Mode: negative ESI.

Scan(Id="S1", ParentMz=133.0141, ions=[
    (56.0461, 37),
    (65.0786, 37),
    (71.0135, 100, "C3H3O2-"),
    (72.9928, 56, "C2HO3-"),
    (96.9688, 44),
    (105.0151, 47),
    (115.0033, 76, "C4H3O4-")
])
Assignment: Best ion formula, uncertain: C4H5O5-. This scan alone may not settle the call. The spectrum may be mixed. It comes off at 79 s. Collision energy 35.

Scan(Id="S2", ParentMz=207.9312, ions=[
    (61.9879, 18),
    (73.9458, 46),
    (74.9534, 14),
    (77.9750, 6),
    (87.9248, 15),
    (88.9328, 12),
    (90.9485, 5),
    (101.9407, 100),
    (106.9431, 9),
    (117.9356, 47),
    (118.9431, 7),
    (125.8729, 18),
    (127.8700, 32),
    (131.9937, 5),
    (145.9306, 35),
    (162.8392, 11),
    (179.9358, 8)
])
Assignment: Likely inorganic or metal-containing ion. It comes off at 80 s. Collision energy 35.

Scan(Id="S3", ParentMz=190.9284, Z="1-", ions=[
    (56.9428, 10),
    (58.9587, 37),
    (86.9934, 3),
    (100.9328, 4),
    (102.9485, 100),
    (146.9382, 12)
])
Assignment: Likely inorganic or metal-containing ion. It comes off at 80 s. Collision energy 35.

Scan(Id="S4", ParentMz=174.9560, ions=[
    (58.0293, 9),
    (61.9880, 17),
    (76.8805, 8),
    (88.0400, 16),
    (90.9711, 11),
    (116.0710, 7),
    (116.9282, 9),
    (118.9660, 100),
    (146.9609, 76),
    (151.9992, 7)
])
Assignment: Likely inorganic or metal-containing ion. It comes off at 80 s. Collision energy 35.

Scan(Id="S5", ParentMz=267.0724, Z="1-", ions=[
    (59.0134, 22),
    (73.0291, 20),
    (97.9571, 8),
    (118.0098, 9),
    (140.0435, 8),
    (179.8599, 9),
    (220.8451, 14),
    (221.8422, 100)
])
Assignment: Ion formula C9H15O9-; adduct and structure open. This scan alone may not settle the call. Much of the strong signal is not assigned to this ion. It comes off at 80 s. Collision energy 35.

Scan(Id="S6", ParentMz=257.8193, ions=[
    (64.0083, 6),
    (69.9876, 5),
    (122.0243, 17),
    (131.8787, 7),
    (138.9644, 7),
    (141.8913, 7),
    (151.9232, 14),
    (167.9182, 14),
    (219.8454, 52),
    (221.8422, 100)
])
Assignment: Likely inorganic or metal-containing ion. It comes off at 81 s. Collision energy 35.

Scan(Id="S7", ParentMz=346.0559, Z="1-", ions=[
    (78.9588, 100, "O3P- metaphosphate"),
    (96.9694, 31, "H2O4P- dihydrogen phosphate"),
    (134.0471, 17, "C5H4N5- deprotonated adenine"),
    (135.0310, 5, "C5H3N4O-"),
    (211.0018, 6),
    (346.0557, 26, "C10H13N5O7P- precursor")
])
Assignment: Likely adenosine 5'-monophosphate, Nc1ncnc2c1ncn2C1OC(COP(=O)(O)O)C(O)C1O (C10H14N5O7P, [M-H]-). It comes off at 81 s. Collision energy 35.
Chance of each structure for C10H14N5O7P [M-H]-: adenosine 5'-monophosphate, Nc1ncnc2c1ncn2C1OC(COP(=O)(O)O)C(O)C1O (0.85); something else (0.15)

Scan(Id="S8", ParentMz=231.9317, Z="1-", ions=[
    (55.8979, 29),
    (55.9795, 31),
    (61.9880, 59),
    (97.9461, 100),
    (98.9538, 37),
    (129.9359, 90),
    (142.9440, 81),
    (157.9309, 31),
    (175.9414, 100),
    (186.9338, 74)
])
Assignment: Likely inorganic or metal-containing ion. It comes off at 81 s. Collision energy 35.

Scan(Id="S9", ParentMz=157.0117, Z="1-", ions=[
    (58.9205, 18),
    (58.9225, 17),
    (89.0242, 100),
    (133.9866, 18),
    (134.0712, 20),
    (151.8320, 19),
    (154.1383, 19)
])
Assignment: Best ion formula, uncertain: C4H6NaO5-. Another ion of the same compound would help confirm this. Much of the strong signal is not assigned to this ion. It comes off at 82 s. Collision energy 35.

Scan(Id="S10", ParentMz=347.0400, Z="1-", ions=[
    (78.9588, 100, "O3P- metaphosphate"),
    (96.9693, 33, "H2O4P- dihydrogen phosphate"),
    (103.8638, 4),
    (116.0644, 4),
    (116.9933, 4),
    (119.9072, 5),
    (135.0310, 16, "C5H3N4O-"),
    (162.8270, 4),
    (223.8393, 11),
    (347.0394, 21, "C10H12N4O8P- precursor")
])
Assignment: Likely Inosine-5'-monophosphate, O=c1nc[nH]c2c1ncn2C1OC(COP(=O)(O)O)C(O)C1O (C10H13N4O8P, [M-H]-). Class: Purine nucleotides. It comes off at 82 s. Collision energy 35.
Chance of each structure for C10H13N4O8P [M-H]-: Inosine-5'-monophosphate, O=c1nc[nH]c2c1ncn2C1OC(COP(=O)(O)O)C(O)C1O (0.89); something else (0.11)

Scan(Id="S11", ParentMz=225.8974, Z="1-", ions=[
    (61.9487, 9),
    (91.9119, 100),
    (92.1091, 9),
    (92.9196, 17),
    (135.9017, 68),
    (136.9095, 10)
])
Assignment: Likely inorganic or metal-containing ion. It comes off at 82 s. Collision energy 35.

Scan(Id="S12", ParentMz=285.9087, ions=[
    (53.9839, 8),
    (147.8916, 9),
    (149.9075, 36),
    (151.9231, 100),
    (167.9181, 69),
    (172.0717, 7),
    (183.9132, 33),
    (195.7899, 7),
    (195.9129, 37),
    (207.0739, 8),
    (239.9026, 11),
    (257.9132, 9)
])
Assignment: Likely inorganic or metal-containing ion. It comes off at 82 s. Collision energy 35.

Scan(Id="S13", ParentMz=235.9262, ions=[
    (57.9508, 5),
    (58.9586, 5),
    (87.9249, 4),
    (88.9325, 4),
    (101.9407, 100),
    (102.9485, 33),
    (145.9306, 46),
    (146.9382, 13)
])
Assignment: Likely inorganic or metal-containing ion. It comes off at 83 s. Collision energy 35.

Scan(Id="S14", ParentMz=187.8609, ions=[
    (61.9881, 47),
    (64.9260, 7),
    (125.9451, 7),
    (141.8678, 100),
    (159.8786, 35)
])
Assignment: Likely inorganic or metal-containing ion. This scan alone may not settle the call. It comes off at 84 s. Collision energy 35.

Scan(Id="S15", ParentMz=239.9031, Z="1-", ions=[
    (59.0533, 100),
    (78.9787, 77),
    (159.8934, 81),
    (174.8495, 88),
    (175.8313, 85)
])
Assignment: Likely inorganic or metal-containing ion. It comes off at 84 s. Collision energy 35.

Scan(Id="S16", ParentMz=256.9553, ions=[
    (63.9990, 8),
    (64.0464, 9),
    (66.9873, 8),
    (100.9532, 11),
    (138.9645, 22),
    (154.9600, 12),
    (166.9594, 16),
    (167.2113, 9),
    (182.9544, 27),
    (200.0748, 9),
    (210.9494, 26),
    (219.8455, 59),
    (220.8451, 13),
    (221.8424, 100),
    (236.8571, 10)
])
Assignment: Likely inorganic or metal-containing ion. It comes off at 84 s. Collision energy 35.

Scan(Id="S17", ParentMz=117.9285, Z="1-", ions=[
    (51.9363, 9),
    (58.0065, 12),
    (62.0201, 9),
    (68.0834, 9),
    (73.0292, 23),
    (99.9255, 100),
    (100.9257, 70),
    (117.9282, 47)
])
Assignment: Likely inorganic or metal-containing ion. It comes off at 84 s. Collision energy 35.

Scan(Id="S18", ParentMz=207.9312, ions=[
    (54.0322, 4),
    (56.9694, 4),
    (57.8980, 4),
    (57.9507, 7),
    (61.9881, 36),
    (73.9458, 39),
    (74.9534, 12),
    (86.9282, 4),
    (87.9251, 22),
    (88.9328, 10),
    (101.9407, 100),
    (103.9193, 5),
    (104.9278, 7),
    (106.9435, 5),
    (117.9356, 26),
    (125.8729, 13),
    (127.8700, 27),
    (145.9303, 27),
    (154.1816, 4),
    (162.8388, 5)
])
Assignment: Likely inorganic or metal-containing ion. It comes off at 85 s. Collision energy 35.

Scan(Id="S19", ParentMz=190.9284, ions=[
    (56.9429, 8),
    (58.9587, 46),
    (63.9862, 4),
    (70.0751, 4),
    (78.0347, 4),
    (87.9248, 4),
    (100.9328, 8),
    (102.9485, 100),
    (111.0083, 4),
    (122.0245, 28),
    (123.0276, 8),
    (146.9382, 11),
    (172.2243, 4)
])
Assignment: Likely inorganic or metal-containing ion. It comes off at 86 s. Collision energy 35.

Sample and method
Sample origin: Vibrio cholerae
MS platform: Thermo Fusion Orbitrap
This injection: strain: N16961 background; material: bacterial cells; method: rp neg
Study: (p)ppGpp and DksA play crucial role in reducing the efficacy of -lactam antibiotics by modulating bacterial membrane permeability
